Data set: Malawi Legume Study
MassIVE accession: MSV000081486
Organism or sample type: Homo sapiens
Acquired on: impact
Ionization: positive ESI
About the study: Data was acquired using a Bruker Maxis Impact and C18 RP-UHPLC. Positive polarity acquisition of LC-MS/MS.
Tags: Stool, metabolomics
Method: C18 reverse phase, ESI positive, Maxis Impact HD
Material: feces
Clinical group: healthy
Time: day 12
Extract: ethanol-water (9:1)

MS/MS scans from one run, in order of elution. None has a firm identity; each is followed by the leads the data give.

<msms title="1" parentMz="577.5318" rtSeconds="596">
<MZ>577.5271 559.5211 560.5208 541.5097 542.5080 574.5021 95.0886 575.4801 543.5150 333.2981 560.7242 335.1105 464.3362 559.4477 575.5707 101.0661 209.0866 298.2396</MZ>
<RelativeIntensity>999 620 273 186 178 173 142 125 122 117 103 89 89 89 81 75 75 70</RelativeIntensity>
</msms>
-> Precursor loses H2O to 559.5211, 2 H2O to 541.5097. No confident formula. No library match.

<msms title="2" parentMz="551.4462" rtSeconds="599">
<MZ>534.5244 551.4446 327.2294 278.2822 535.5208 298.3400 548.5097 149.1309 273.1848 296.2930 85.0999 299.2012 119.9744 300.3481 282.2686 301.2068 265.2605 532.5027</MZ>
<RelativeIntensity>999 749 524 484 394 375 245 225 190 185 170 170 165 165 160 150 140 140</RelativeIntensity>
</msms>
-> Fragments with one fitting formula: 85.0999 C6H13+. No confident formula. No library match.

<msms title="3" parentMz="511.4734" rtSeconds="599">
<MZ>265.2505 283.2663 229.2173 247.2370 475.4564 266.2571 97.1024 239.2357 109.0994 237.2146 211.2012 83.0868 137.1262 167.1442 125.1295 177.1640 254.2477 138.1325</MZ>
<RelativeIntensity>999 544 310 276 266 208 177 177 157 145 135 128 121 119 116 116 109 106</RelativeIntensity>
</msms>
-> Composition C32H63O4+; not identified further. A better scan would help confirm this.
